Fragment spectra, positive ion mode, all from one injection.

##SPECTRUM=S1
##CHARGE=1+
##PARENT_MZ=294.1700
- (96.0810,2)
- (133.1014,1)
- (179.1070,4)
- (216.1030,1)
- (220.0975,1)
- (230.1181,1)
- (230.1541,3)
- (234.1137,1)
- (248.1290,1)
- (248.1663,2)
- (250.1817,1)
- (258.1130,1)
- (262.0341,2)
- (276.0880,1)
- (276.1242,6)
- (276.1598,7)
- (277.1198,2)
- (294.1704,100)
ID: Fragments with one fitting formula: 133.1014 C10H13+, 96.0810 C6H10N+. Eluted at 2.8 min.

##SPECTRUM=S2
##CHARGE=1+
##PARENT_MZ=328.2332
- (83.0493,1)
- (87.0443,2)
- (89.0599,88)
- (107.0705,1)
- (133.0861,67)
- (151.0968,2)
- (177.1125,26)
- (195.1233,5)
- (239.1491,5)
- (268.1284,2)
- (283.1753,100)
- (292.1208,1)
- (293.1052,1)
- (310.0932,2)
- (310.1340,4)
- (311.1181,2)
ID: Fragments with one fitting formula: 89.0599 C4H9O2+. Possible markers: 89.0599 (polyethylene glycol unit). Eluted at 2.8 min.

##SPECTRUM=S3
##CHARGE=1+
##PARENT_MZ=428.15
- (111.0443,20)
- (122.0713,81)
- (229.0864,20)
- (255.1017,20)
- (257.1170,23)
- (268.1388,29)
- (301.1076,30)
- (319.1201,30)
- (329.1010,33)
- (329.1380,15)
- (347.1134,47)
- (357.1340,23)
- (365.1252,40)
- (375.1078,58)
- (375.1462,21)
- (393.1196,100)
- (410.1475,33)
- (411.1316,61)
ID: Likely metal adduct ion. Eluted at 2.8 min.

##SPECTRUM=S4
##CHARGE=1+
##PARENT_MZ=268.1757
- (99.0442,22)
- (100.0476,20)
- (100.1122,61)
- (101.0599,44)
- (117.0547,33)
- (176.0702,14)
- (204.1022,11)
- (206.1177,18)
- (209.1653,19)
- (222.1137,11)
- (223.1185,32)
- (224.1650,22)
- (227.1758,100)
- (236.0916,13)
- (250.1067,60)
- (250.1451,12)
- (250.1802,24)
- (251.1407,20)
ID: Fragments with one fitting formula: 100.1122 C6H14N+. Eluted at 2.8 min.

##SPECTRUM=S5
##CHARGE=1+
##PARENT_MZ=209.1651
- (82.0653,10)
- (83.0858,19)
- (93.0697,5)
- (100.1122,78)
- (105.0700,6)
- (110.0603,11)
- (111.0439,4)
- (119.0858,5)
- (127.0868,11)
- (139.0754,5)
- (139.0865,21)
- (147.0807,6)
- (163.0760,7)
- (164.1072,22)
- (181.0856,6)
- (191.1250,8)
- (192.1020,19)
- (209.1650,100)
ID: Fragments with one fitting formula: 164.1072 C10H14NO+, 139.0865 C7H11N2O+, 127.0868 C6H11N2O+, 110.0603 C6H8NO+, 105.0700 C8H9+, 100.1122 C6H14N+, 83.0858 C6H11+, 82.0653 C5H8N+. Eluted at 2.8 min.

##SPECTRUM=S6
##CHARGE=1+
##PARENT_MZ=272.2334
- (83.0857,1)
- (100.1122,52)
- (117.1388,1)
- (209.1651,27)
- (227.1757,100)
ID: Fragments with one fitting formula: 100.1122 C6H14N+. Eluted at 2.9 min.

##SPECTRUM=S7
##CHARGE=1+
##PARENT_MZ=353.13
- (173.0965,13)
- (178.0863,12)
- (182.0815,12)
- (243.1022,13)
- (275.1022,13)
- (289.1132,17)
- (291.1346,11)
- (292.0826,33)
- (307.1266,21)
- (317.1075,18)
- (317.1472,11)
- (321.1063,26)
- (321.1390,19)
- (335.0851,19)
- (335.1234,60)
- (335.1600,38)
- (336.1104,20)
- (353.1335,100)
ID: Likely metal adduct ion. Eluted at 2.9 min.

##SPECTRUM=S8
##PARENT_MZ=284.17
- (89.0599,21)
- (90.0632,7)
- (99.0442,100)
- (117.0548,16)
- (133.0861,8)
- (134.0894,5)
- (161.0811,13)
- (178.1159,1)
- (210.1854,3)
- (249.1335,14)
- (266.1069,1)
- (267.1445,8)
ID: Fragments with one fitting formula: 133.0861 C6H13O3+, 89.0599 C4H9O2+. Possible markers: 89.0599 (polyethylene glycol unit). Eluted at 2.9 min.

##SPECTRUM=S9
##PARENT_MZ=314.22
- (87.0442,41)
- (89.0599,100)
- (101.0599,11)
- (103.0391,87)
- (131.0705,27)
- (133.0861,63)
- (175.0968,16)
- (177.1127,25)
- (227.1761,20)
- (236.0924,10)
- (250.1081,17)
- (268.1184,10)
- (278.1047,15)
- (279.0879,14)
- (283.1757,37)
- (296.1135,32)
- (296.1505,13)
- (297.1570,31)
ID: Fragments with one fitting formula: 103.0391 C4H7O3+, 101.0599 C5H9O2+, 89.0599 C4H9O2+, 87.0442 C4H7O2+. Possible markers: 89.0599 (polyethylene glycol unit). Eluted at 2.9 min.

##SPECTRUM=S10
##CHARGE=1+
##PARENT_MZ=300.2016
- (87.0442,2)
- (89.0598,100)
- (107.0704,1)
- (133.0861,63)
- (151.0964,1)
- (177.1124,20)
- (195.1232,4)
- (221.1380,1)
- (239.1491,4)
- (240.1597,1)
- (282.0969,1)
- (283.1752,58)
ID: Fragments with one fitting formula: 89.0598 C4H9O2+. Possible markers: 89.0598 (polyethylene glycol unit). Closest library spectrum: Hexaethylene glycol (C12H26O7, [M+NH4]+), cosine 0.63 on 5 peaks; too weak to name it. Eluted at 2.9 min.

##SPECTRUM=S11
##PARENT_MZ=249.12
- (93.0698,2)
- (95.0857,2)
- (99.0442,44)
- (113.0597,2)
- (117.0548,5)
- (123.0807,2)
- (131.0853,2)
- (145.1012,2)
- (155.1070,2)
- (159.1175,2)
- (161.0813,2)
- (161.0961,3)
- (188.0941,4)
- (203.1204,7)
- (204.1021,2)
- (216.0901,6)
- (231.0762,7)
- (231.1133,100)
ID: Fragments with one fitting formula: 117.0548 C5H9O3+, 99.0442 C5H7O2+. Eluted at 2.9 min.

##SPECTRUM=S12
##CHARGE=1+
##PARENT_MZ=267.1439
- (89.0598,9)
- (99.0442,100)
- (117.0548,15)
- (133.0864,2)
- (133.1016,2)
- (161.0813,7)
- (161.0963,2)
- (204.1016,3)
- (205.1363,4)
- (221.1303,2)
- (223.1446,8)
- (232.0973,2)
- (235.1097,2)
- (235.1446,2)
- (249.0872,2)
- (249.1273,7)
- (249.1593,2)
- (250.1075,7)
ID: Fragments with one fitting formula: 161.0813 C7H13O4+, 117.0548 C5H9O3+, 89.0598 C4H9O2+. Eluted at 2.9 min.

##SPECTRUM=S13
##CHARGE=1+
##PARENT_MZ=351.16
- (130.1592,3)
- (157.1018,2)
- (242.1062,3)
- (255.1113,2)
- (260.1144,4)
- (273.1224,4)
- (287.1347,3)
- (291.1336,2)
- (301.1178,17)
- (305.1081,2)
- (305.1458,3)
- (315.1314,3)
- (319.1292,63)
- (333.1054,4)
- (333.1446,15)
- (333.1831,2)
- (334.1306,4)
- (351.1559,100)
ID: Likely calcium adduct ion: CaC16H27N2O4+. Eluted at 2.9 min.

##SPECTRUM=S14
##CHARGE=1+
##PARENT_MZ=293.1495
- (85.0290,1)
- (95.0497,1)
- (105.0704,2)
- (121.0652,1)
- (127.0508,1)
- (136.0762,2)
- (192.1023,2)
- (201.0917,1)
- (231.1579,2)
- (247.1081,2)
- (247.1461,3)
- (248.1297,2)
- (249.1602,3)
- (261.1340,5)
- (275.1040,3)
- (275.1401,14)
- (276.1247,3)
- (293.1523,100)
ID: Fragments with one fitting formula: 136.0762 C8H10NO+, 127.0508 C5H7N2O2+, 121.0652 C8H9O+, 105.0704 C8H9+, 95.0497 C6H7O+, 85.0290 C4H5O2+. Eluted at 2.9 min.

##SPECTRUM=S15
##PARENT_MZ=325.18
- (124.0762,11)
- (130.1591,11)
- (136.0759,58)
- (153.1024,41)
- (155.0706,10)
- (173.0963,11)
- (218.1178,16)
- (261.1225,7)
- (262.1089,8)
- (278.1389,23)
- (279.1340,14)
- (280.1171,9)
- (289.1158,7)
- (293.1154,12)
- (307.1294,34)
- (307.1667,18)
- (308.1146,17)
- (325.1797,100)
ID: Fragments with one fitting formula: 155.0706 C8H11O3+, 153.1024 C8H13N2O+, 136.0759 C8H10NO+, 130.1591 C8H20N+, 124.0762 C7H10NO+. Possible markers: 136.0759 (tyrosine immonium). Eluted at 3.0 min.

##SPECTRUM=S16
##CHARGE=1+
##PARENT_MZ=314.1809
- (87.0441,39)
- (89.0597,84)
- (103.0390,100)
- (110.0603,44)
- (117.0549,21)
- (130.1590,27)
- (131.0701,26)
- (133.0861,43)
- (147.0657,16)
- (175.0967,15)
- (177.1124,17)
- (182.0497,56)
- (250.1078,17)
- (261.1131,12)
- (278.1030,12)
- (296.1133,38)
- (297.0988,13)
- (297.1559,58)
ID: Fragments with one fitting formula: 133.0861 C6H13O3+, 110.0603 C6H8NO+, 103.0390 C4H7O3+, 89.0597 C4H9O2+, 87.0441 C4H7O2+. Possible markers: 133.0861 (polyethylene glycol unit), 89.0597 (polyethylene glycol unit). Eluted at 3.0 min.

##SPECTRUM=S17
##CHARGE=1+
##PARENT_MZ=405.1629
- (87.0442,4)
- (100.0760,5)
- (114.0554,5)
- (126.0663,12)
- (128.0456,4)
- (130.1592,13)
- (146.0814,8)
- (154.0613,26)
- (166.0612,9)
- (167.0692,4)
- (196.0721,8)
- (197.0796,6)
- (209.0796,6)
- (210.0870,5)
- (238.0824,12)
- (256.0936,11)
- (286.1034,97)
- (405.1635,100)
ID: Fragments with one fitting formula: 154.0613 C6H8N3O2+, 146.0814 C6H12NO3+, 130.1592 C8H20N+, 126.0663 C5H8N3O+, 100.0760 C5H10NO+. Eluted at 3.0 min.

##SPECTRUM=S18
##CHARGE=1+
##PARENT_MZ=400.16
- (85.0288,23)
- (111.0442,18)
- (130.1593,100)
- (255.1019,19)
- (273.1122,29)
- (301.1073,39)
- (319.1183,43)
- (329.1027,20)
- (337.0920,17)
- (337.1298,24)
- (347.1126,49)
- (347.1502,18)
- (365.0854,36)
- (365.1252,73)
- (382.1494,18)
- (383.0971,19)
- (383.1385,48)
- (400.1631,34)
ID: Fragments with one fitting formula: 130.1593 C8H20N+, 111.0442 C6H7O2+, 85.0288 C4H5O2+. Eluted at 3.0 min.

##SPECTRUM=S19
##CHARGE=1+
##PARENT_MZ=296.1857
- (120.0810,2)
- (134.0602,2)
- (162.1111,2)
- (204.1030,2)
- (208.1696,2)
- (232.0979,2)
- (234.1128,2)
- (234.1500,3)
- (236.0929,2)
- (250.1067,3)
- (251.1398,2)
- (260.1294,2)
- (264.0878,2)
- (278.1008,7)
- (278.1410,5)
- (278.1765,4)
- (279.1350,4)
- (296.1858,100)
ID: Fragments with one fitting formula: 120.0810 C8H10N+. Possible markers: 120.0810 (phenylalanine immonium). Eluted at 3.0 min.

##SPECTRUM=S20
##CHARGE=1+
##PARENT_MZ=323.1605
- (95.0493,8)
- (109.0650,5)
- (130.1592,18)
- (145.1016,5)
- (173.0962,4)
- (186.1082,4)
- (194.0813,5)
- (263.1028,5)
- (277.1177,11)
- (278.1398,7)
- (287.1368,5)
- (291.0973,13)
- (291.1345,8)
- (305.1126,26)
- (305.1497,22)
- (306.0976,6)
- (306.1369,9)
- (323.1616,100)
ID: Fragments with one fitting formula: 145.1016 C11H13+, 109.0650 C7H9O+, 95.0493 C6H7O+. Eluted at 3.0 min.

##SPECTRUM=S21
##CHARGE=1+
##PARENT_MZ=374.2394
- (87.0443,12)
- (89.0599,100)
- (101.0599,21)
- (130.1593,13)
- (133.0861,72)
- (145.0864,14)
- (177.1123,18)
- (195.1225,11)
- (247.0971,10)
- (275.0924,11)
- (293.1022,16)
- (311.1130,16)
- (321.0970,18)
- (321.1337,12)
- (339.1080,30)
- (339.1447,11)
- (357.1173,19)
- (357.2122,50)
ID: Fragments with one fitting formula: 145.0864 C7H13O3+, 133.0861 C6H13O3+, 130.1593 C8H20N+, 101.0599 C5H9O2+, 89.0599 C4H9O2+, 87.0443 C4H7O2+. Possible markers: 133.0861 (polyethylene glycol unit), 89.0599 (polyethylene glycol unit). Eluted at 3.0 min.

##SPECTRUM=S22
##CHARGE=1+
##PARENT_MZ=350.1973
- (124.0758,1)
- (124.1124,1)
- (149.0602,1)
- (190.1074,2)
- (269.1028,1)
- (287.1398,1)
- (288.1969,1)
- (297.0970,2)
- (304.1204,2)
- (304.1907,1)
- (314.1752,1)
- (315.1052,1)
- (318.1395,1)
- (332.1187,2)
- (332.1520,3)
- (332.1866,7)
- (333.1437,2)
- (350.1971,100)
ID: Fragments with one fitting formula: 124.1124 C8H14N+, 124.0758 C7H10NO+. Eluted at 3.0 min.

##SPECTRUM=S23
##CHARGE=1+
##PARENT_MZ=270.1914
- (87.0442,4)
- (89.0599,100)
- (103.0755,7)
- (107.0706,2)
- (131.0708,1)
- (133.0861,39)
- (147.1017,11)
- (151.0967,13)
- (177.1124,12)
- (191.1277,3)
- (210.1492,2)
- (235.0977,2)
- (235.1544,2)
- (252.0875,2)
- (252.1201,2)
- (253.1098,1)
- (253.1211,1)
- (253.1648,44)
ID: Fragments with one fitting formula: 151.0967 C6H15O4+. Eluted at 3.0 min.

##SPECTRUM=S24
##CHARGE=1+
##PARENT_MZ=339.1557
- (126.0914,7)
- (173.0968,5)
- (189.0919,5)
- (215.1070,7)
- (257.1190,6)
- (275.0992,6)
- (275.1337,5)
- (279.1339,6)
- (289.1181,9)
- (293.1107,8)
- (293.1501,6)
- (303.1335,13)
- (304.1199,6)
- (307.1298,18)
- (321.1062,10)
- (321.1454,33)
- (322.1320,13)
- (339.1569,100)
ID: Fragments with one fitting formula: 126.0914 C7H12NO+. Eluted at 3.0 min.

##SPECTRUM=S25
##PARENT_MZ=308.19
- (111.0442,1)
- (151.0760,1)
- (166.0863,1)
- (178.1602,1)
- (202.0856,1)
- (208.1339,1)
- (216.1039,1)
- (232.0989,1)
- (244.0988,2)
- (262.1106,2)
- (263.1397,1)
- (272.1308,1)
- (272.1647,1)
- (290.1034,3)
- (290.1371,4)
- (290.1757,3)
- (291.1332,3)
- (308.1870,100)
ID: No confident match or formula. Eluted at 3.0 min.

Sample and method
Source given for the study: environmental samples
Mass spectrometer: Q Exactive
Run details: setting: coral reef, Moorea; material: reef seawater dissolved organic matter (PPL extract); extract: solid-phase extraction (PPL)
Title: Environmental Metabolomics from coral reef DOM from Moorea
